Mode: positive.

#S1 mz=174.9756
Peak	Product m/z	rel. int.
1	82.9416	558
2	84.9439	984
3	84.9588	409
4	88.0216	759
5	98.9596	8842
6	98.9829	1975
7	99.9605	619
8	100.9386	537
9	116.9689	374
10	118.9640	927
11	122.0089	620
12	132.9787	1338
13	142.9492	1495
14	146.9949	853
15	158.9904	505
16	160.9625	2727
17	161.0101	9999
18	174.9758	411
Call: Likely inorganic or metal-containing ion. (p = 0.80). RT = 12.3 min

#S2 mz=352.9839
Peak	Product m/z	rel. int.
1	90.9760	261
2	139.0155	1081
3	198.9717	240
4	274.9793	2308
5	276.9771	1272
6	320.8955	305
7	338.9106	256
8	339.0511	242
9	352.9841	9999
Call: Likely inorganic or metal-containing ion. (p = 0.80). RT = 12.3 min

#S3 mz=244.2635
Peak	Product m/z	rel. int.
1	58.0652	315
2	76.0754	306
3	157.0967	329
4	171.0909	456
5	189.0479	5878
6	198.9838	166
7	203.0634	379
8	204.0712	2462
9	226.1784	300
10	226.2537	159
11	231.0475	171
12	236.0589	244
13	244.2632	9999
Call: Ion formula probably C15H34NO+. The call may need more than this one scan. RT = 12.3 min

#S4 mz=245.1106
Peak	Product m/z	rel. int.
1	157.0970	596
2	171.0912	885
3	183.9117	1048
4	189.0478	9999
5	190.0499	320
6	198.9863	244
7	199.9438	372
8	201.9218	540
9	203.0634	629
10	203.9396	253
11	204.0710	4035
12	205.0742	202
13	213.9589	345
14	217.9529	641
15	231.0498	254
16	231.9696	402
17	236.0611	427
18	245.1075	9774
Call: Formula candidates: C14H17N2S+, score 0.76. Top candidate: [M+H]+ of C14H16N2S. Assuming C14H17N2S+: main product ions: 203.0634 C11H11N2S+, 189.0478 C10H9N2S+, 171.0912 C11H11N2+. Neutral losses: C4H8 to 189.0478. RT = 12.3 min

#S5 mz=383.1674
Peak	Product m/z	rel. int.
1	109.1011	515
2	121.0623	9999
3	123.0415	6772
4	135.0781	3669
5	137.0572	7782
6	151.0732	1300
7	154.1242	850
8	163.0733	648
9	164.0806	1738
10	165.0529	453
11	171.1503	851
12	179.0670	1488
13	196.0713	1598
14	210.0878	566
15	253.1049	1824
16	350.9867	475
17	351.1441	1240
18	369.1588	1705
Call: Formula candidates: C17H28NaO8+, score 0.26. RT = 12.3 min

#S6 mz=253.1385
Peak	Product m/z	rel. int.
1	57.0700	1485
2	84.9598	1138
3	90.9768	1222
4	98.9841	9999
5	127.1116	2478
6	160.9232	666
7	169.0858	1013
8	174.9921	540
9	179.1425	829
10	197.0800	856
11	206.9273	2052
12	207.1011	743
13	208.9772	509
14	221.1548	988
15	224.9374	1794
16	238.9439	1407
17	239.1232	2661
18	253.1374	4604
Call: No confident match or formula. RT = 12.3 min

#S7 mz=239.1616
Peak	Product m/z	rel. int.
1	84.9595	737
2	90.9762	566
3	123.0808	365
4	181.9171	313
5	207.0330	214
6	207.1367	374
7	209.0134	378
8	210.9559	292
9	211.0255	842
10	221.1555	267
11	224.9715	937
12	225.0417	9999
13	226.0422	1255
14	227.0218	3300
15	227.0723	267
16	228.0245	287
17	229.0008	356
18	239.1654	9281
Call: Likely siloxane background ion. (p = 0.95). RT = 12.3 min

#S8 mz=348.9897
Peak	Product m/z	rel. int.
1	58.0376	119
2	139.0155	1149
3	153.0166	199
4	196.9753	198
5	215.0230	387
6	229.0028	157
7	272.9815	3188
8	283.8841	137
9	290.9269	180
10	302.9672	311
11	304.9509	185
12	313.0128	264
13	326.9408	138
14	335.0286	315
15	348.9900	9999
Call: [M+Na]+ of C9H18Cl3O4P; probably Tris(1-chloro-2-propyl)phosphate, CC(CCl)OP(=O)(OC(C)CCl)OC(C)CCl or a near isomer. Class: Organic phosphoric acids and derivatives. (p = 0.73). RT = 12.4 min.
Peaks: 348.9900: precursor; 313.0128: C9H17Cl2NaO4P+
Ranked candidates for C9H18Cl3O4P [M+Na]+: Tris(1-chloro-2-propyl)phosphate, CC(CCl)OP(=O)(OC(C)CCl)OC(C)CCl: 0.47; Tris(3-chloropropyl) phosphate, O=P(OCCCCl)(OCCCCl)OCCCCl: 0.07; bis(1-chloropropan-2-yl) 2-chloropropyl phosphate, CC(Cl)COP(=O)(OC(C)CCl)OC(C)CCl: 0.06; Tris(2-chloropropyl) phosphate, CC(Cl)COP(=O)(OCC(C)Cl)OCC(C)Cl: 0.06; something else: 0.34

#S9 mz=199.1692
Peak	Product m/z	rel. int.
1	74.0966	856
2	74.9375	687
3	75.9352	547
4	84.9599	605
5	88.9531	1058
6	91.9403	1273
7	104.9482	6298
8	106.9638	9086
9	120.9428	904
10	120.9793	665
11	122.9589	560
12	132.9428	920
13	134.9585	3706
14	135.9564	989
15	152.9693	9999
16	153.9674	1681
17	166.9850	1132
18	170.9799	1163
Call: Ion formula probably C12H23O2+. The call may need more than this one scan. Some main peaks are unassigned, so the spectrum may be mixed. RT = 12.4 min

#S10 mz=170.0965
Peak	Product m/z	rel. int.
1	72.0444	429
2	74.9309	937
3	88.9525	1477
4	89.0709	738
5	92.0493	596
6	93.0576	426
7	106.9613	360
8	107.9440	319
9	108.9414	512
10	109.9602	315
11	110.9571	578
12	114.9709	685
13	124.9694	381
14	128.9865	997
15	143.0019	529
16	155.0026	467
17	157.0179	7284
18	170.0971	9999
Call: Ion formula probably C12H12N+. RT = 12.4 min

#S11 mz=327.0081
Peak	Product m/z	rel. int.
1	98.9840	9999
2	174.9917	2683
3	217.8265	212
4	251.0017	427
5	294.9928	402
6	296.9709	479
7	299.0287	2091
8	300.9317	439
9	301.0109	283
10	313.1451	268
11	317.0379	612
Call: Ion formula probably C9H19Cl3O4P+. A better scan would help confirm this. (p = 0.78). RT = 12.4 min.
Ranked candidates for C9H18Cl3O4P [M+H]+: Tris(2-chloropropyl) phosphate, CC(Cl)COP(=O)(OCC(C)Cl)OCC(C)Cl: 0.28; Tris(1-chloro-2-propyl)phosphate, CC(CCl)OP(=O)(OC(C)CCl)OC(C)CCl: 0.12; bis(1-chloropropan-2-yl) 2-chloropropyl phosphate, CC(Cl)COP(=O)(OC(C)CCl)OC(C)CCl: 0.04; 1-chloropropan-2-yl bis(2-chloropropyl) phosphate, CC(Cl)COP(=O)(OCC(C)Cl)OC(C)CCl: 0.03; Tris(3-chloropropyl) phosphate, O=P(OCCCCl)(OCCCCl)OCCCCl: 0.03; something else: 0.50

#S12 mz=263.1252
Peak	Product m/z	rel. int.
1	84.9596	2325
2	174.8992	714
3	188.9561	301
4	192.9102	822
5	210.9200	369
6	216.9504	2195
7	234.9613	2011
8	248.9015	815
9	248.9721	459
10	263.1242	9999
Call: Likely inorganic or metal-containing ion. (p = 0.80). RT = 12.4 min

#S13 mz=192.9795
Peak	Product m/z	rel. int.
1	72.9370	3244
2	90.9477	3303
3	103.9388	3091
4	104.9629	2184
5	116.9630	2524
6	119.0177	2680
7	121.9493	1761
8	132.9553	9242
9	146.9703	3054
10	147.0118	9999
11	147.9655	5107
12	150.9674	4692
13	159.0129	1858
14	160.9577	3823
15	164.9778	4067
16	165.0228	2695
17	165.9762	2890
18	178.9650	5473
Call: Likely inorganic or metal-containing ion. (p = 0.80). RT = 12.4 min

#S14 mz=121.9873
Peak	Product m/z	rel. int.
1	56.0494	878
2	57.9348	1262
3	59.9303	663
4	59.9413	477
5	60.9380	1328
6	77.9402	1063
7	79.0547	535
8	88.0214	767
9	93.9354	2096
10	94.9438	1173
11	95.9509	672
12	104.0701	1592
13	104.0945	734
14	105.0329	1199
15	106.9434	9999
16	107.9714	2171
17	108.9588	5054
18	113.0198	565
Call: Likely inorganic or metal-containing ion. (p = 0.80). RT = 12.4 min

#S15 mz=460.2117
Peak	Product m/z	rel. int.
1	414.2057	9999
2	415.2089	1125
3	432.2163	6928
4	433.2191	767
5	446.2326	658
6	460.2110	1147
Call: Formula candidates: C28H30NO5+, score 0.90. Top candidate: [M+H]+ of C28H29NO5. Assuming C28H30NO5+: main product ions: 432.2163 C27H30NO4+, 414.2057 C27H28NO3+. Neutral losses: CO to 432.2163, CH2O2 to 414.2057. RT = 12.4 min

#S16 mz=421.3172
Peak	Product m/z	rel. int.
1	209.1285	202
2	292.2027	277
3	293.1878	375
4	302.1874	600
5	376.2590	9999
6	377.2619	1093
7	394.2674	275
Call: Formula candidates: C23H41N4O3+, score 0.49. Neutral losses: C2H7N to 376.2590. RT = 12.4 min

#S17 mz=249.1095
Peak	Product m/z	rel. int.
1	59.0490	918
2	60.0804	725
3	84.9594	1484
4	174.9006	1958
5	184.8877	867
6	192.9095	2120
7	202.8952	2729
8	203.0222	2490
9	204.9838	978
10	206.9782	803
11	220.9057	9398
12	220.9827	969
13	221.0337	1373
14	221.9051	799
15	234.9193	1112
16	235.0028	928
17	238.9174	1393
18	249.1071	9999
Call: No confident match or formula. RT = 12.4 min

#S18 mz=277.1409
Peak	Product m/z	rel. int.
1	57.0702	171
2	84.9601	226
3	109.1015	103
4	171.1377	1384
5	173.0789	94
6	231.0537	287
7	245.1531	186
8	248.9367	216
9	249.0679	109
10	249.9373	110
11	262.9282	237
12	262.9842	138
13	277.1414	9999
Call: Not annotated. RT = 12.4 min

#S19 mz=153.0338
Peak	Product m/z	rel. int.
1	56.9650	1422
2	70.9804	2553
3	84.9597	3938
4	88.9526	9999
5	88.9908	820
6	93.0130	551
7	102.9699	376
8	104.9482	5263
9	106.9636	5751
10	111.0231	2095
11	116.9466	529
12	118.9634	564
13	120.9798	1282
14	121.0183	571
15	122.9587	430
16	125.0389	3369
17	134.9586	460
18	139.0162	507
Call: Neutral losses: CO to 125.0389, C2H2O to 111.0231. RT = 12.4 min

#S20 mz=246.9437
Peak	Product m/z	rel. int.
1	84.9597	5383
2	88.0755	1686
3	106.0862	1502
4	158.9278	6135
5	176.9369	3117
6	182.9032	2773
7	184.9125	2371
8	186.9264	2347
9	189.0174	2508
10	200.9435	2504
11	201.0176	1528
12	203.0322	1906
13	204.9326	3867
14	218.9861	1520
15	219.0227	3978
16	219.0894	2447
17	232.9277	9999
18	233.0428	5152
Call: Likely inorganic or metal-containing ion. (p = 0.80). RT = 12.5 min

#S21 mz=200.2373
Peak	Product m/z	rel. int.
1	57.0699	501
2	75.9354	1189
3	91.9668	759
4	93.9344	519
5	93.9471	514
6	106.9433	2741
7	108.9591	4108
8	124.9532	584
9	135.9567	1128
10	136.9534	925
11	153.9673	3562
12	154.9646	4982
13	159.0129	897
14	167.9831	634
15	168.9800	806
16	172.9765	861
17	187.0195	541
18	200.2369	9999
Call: No annotation. RT = 12.5 min

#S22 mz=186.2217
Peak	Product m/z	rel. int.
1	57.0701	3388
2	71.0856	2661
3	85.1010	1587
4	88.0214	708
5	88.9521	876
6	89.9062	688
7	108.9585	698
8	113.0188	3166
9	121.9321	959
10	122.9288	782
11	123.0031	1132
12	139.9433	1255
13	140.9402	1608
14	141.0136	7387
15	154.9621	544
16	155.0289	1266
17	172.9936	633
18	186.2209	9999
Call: Ion formula C12H28N+; adduct and structure open. RT = 12.5 min

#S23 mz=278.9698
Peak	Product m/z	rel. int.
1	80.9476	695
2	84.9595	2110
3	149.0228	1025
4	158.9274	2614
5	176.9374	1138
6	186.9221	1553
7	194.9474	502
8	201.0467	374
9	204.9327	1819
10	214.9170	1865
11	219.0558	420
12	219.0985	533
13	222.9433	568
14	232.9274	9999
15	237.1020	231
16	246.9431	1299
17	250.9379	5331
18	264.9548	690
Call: Likely inorganic or metal-containing ion. (p = 0.80). RT = 12.5 min

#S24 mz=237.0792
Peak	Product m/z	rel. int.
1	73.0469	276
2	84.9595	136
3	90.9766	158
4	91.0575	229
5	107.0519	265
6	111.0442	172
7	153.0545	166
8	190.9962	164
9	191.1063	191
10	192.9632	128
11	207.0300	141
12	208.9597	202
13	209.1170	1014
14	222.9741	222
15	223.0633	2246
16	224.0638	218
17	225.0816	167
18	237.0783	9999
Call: Likely siloxane background ion. (p = 0.95). RT = 12.5 min

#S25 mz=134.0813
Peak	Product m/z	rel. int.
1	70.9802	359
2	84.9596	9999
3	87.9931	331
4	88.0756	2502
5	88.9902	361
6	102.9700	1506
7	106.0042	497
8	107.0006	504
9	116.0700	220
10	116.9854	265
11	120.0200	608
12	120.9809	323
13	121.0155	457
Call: Ion formula probably C5H12NO3+. The call may need more than this one scan. Some main peaks are unassigned, so the spectrum may be mixed. RT = 12.5 min

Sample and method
Source: Mus musculus
Instrument: Q Exactive HF
Sample: material: pancreatic islets
Study: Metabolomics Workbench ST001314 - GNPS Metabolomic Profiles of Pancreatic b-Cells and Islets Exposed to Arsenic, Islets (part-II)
